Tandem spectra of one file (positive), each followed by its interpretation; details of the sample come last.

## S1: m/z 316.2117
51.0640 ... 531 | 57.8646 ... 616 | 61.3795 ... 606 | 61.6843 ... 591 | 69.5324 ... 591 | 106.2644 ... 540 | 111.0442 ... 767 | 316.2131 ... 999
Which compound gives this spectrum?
Best ion formula, uncertain: C16H30NO5+. This scan alone may not settle the call. Some main peaks are unassigned, so the spectrum may be mixed. The spectrum may be mixed. RT 27.5 min. CE 30.

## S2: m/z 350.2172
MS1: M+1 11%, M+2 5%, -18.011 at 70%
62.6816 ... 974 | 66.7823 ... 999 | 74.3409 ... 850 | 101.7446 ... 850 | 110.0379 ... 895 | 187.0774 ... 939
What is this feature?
Best ion formula, uncertain: C16H32NO7+. This scan alone may not settle the call. Some main peaks are unassigned, so the spectrum may be mixed. RT 27.6 min. CE 30.

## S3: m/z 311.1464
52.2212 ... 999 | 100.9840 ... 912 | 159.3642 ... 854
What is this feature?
Best ion formula, uncertain: C14H24NaO6+. This ion alone may not settle the call. Some main peaks are unassigned, so the spectrum may be mixed. The spectrum may be mixed. RT 27.6 min. CE 30.

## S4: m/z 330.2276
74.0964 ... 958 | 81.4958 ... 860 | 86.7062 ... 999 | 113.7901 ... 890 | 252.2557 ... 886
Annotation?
Composition C17H32NO5+; not identified further. This scan alone may not settle the call. Some main peaks are unassigned, so the spectrum may be mixed. The spectrum may be mixed. RT 27.6 min. CE 30.

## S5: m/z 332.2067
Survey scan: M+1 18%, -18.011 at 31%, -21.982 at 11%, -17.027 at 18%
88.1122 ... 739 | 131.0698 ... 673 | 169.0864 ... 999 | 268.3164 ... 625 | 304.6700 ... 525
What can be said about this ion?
Best ion formula, uncertain: C16H30NO6+. Confidence 0.88. RT 27.5 min. CE 30.
Peaks: 88.1122: C5H14N+; 131.0698: C6H11O3+; 169.0864: C9H13O3+ (C7H17NO3 lost)

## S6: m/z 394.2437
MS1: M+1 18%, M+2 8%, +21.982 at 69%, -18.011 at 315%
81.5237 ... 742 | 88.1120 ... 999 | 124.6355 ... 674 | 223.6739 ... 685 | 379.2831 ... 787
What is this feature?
Best ion formula, uncertain: C18H36NO8+. This ion alone may not settle the call. Some main peaks are unassigned, so the spectrum may be mixed. RT 27.6 min. CE 30.

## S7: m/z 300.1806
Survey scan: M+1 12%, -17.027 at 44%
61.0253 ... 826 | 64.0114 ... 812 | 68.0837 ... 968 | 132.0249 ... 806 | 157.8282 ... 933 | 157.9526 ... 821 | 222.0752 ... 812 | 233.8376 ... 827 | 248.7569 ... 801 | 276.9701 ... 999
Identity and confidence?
Best ion formula, uncertain: C15H26NO5+. This scan alone may not settle the call. Some main peaks are unassigned, so the spectrum may be mixed. RT 27.6 min. CE 30.

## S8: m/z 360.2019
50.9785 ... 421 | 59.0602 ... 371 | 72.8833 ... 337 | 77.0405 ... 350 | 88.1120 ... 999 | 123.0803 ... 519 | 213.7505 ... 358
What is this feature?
Best ion formula, uncertain: C17H30NO7+. This scan alone may not settle the call. Some main peaks are unassigned, so the spectrum may be mixed. The spectrum may be mixed. RT 27.6 min. CE 30.

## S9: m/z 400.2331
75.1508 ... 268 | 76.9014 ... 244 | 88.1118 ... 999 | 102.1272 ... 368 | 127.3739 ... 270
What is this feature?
Best ion formula, uncertain: C20H34NO7+. This scan alone may not settle the call. Confidence 0.73. The spectrum may be mixed. RT 27.6 min. CE 30.
Peaks: 88.1118: C5H14N+; 102.1272: C6H16N+

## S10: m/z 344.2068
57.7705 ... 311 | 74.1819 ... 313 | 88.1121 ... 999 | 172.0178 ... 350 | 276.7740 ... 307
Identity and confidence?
Best ion formula, uncertain: C17H30NO6+. This scan alone may not settle the call. The spectrum may be mixed. RT 27.6 min. CE 30.

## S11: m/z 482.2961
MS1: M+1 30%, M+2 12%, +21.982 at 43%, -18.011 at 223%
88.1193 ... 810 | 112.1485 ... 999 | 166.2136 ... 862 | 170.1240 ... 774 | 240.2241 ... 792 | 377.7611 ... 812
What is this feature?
Best ion formula, uncertain: C22H44NO10+. This ion alone may not settle the call. Some main peaks are unassigned, so the spectrum may be mixed. RT 27.6 min. CE 30.

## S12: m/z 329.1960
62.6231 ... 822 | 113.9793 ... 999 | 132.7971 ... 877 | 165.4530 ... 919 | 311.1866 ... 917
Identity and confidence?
Best ion formula, uncertain: C17H29O6+. This ion alone may not settle the call. Some main peaks are unassigned, so the spectrum may be mixed. The spectrum may be mixed. RT 27.6 min. CE 30.

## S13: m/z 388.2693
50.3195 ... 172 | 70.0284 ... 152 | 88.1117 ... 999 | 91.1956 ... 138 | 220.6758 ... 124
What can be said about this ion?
Best ion formula, uncertain: C20H38NO6+. This scan alone may not settle the call. Confidence 0.88. The spectrum may be mixed. RT 27.5 min. CE 30.
Peaks: 70.0284: C3H4NO+; 88.1117: C5H14N+

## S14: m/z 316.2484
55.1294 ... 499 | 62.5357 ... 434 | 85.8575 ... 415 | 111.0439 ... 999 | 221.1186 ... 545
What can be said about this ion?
Best ion formula, uncertain: C17H34NO4+. Some main peaks are unassigned, so the spectrum may be mixed. The spectrum may be mixed. RT 27.6 min. CE 30.

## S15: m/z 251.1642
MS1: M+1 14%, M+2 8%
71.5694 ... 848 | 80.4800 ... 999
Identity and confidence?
Best ion formula, uncertain: C15H23O3+. This scan alone may not settle the call. Some main peaks are unassigned, so the spectrum may be mixed. RT 27.6 min. CE 30.

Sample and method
Organism: Caenorhabditis elegans
Acquired on: Thermo Orbitrap ID-X Tribrid
Material: whole worms (day 1 adults)
Time: day 1 adult
Method: positive mode lipidomics, C18
Medium: NGM plates with OP50, 51 mM NaCl
Genotype: wild type
This injection: sample source: C.Elegans tissue
Data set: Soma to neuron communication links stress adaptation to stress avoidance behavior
